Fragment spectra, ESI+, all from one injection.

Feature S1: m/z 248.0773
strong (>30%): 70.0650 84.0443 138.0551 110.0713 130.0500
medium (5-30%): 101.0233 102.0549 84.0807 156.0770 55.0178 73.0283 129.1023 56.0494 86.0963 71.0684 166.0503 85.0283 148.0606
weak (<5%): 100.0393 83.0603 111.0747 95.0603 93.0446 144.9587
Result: [M+H]+ of C9H13NO7; a weak lead is N(2)-Succinylglutamate, O=C(O)CCC(=O)NC(CCC(=O)O)C(=O)O or something close to it. Eluted at 62 s.
Structure candidates for C9H13NO7 [M+H]+, most likely first: N(2)-Succinylglutamate, O=C(O)CCC(=O)NC(CCC(=O)O)C(=O)O (37%); not listed (63%)

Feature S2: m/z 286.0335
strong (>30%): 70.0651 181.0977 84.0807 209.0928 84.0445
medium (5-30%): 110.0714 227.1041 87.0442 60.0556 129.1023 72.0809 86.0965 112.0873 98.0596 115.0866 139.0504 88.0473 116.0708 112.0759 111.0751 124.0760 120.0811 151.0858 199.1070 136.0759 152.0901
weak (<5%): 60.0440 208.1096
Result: Best ion formula, uncertain: C9H13KNO7+. This ion alone may not settle the call. Eluted at 63 s.

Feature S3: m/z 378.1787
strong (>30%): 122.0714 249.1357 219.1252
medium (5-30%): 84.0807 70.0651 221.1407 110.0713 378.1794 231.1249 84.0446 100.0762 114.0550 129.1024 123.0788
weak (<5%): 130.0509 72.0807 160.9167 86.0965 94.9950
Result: Losses from the precursor: C5H7NO3 to 249.1357. By mass alone: 129.1024 C6H13N2O+, 122.0714 C6H8N3+, 114.0550 C5H8NO2+, 110.0713 C5H8N3+, 100.0762 C5H10NO+, 84.0807 C5H10N+, 84.0446 C4H6NO+, 70.0651 C4H8N+. Eluted at 63 s.

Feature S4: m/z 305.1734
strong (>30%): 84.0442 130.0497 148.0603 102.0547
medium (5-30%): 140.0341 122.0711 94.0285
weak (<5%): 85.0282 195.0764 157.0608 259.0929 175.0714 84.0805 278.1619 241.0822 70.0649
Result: By mass alone: 122.0711 C6H8N3+, 102.0547 C4H8NO2+, 94.0285 C5H4NO+, 84.0442 C4H6NO+. Eluted at 63 s.

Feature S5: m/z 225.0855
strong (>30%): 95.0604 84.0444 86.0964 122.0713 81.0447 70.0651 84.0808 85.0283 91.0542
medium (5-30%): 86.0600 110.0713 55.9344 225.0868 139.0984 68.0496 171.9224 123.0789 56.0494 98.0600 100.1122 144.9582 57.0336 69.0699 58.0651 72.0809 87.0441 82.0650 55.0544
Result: Best ion formula, uncertain: C10H13N2O4+. Eluted at 63 s.

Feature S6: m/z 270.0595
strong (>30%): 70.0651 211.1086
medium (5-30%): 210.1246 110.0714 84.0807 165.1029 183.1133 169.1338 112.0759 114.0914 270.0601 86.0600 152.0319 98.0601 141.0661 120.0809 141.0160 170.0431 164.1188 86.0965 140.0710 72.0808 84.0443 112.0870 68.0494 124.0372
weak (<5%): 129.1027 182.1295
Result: By mass alone: 140.0710 C7H10NO2+, 114.0914 C6H12NO+, 112.0759 C6H10NO+, 98.0601 C5H8NO+, 86.0965 C5H12N+, 86.0600 C4H8NO+, 84.0807 C5H10N+, 70.0651 C4H8N+. Eluted at 63 s.

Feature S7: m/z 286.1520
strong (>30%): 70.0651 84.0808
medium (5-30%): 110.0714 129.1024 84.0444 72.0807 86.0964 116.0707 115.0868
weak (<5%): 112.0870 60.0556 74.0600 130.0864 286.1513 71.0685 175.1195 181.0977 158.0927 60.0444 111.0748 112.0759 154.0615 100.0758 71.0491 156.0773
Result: C11H20N5O4+; most likely C11H19N5O4 as [M+H]+. No structure assigned. This scan alone may not settle the call. Eluted at 64 s.
Structure candidates for C11H19N5O4 [M+H]+, most likely first: NC(N)=NCCCC(NC(=O)C1CCC(=O)N1)C(=O)O (12%); not listed (88%)

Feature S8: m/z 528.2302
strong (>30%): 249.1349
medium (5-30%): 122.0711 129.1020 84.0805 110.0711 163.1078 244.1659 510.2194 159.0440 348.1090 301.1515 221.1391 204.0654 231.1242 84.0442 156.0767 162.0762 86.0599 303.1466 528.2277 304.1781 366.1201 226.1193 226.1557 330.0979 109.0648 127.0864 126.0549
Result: Losses from the precursor: H2O to 510.2194. By mass alone: 163.1078 C6H15N2O3+, 162.0762 C6H12NO4+, 156.0767 C6H10N3O2+, 129.1020 C6H13N2O+, 122.0711 C6H8N3+, 110.0711 C5H8N3+, 84.0805 C5H10N+, 84.0442 C4H6NO+. Ranked ion formulas (unconfirmed): C22H34N5O10+ (score 0.08, explains 100%). Eluted at 65 s.

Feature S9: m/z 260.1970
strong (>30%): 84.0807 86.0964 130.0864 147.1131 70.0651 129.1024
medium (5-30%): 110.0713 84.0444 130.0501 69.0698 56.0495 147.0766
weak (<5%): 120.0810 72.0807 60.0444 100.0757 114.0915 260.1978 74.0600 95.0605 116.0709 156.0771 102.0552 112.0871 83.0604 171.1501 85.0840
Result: C12H26N3O3+; most likely C12H25N3O3 as [M+H]+. No structure assigned. Eluted at 66 s.
Structure candidates for C12H25N3O3 [M+H]+, most likely first: isoleucyl-lysine, CCC(C)C(N)C(=O)NC(CCCCN)C(=O)O (20%); leucyllysine, CC(C)CC(N)C(=O)NC(CCCCN)C(=O)O (12%); not listed (68%)

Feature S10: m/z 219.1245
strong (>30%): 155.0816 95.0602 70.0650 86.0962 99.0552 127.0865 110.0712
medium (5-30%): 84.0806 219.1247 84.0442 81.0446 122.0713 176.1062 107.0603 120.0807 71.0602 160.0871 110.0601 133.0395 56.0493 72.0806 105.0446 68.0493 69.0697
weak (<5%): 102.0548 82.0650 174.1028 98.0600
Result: Best ion formula, uncertain: C11H15N4O+. This scan alone may not settle the call. Eluted at 66 s.

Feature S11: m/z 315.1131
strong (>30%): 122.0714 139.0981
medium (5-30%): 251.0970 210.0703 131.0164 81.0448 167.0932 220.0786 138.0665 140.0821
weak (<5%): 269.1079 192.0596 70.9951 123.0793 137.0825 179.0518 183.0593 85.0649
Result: Losses from the precursor: CH2O2 + H2O to 251.0970. Best ion formula, uncertain: C12H19N4O4S+. Eluted at 67 s.
Structure candidates for C12H18N4O4S [M+H]+, most likely first: CC(=C(CCO)S(=O)O)N(C=O)Cc1cnc(C)nc1N (12%); not listed (88%)

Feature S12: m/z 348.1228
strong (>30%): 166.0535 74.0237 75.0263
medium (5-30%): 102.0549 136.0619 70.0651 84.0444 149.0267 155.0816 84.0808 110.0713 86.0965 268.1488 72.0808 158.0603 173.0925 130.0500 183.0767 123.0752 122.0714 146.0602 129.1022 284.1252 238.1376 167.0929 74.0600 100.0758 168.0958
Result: Best ion formula, uncertain: C13H22N3O6S+. Eluted at 68 s.

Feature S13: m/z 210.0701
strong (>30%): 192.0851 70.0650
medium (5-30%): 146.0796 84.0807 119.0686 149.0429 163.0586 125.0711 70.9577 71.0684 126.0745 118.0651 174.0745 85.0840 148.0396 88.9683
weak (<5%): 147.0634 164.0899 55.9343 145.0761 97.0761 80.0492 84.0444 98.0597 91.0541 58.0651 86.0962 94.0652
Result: By mass alone: 125.0711 C6H9N2O+, 118.0651 C8H8N+, 84.0807 C5H10N+, 70.0650 C4H8N+. Eluted at 68 s.

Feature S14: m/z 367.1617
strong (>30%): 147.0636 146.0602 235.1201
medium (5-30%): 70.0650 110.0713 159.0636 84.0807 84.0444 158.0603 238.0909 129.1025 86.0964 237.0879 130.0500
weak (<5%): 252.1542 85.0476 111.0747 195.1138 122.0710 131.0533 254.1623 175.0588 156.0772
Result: Losses from the precursor: C5H8O4 to 235.1201. By mass alone: 130.0500 C5H8NO3+, 129.1025 C6H13N2O+, 110.0713 C5H8N3+, 86.0964 C5H12N+, 84.0807 C5H10N+, 84.0444 C4H6NO+, 70.0650 C4H8N+. Ranked ion formulas (unconfirmed): C16H23N4O6+ (score 0.29, explains 88%). Eluted at 68 s.

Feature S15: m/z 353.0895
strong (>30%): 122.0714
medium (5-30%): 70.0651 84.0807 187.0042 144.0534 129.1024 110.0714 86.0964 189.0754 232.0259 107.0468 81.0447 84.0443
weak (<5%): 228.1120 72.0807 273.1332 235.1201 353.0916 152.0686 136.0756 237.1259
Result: C12H18N4NaO5S+; most likely C12H18N4O5S as [M+Na]+. No structure assigned. This ion alone may not settle the call. Eluted at 69 s.

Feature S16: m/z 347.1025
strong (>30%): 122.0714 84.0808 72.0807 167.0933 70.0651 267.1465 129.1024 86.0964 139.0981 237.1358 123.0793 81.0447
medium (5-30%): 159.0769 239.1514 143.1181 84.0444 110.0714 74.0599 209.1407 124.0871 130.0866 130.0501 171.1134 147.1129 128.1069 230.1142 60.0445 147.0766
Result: By mass alone: 139.0981 C6H11N4+, 129.1024 C6H13N2O+, 122.0714 C6H8N3+, 86.0964 C5H12N+, 84.0808 C5H10N+, 81.0447 C4H5N2+, 72.0807 C4H10N+, 70.0651 C4H8N+. Ranked ion formulas (unconfirmed): C12H19N4O6S+ (score 0.11, explains 86%). Eluted at 69 s.

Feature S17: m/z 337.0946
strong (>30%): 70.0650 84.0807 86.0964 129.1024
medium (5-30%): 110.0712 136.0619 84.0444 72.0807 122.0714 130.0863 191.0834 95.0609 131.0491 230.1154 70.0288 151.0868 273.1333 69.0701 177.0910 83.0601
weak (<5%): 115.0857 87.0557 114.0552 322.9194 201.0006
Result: By mass alone: 136.0619 C5H6N5+, 129.1024 C6H13N2O+, 110.0712 C5H8N3+, 86.0964 C5H12N+, 84.0807 C5H10N+, 84.0444 C4H6NO+, 72.0807 C4H10N+, 70.0650 C4H8N+. Eluted at 69 s.

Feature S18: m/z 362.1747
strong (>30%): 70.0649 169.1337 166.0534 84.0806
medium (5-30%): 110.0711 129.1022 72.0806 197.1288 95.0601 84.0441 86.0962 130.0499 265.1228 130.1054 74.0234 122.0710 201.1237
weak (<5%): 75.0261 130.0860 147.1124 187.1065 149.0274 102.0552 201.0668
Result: By mass alone: 169.1337 C9H17N2O+, 129.1022 C6H13N2O+, 110.0711 C5H8N3+, 95.0601 C5H7N2+, 84.0806 C5H10N+, 84.0441 C4H6NO+, 72.0806 C4H10N+, 70.0649 C4H8N+. Ranked ion formulas (unconfirmed): C15H28N3O5S+ (score 0.38, explains 97%). Eluted at 70 s.

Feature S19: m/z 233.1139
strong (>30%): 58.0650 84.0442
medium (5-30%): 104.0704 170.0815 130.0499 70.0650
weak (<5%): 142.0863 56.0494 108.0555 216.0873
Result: Losses from the precursor: C5H7NO3 to 104.0704. [M+H]+ of C9H16N2O5, probably gamma-Glutamyl-2-aminobutyric acid, CCC(NC(=O)CCC(N)C(=O)O)C(=O)O. Likely class: Carboxylic acids and derivatives. Eluted at 70 s.
Structure candidates for C9H16N2O5 [M+H]+, most likely first: gamma-Glutamyl-2-aminobutyric acid, CCC(NC(=O)CCC(N)C(=O)O)C(=O)O (83%); not listed (17%)

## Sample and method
Species: Escherichia coli
Mass spectrometer: Orbitrap ID-X
This injection: extract: XAD resin; medium: M20; method: Orbitrap ID-X LC-MS/MS
Study: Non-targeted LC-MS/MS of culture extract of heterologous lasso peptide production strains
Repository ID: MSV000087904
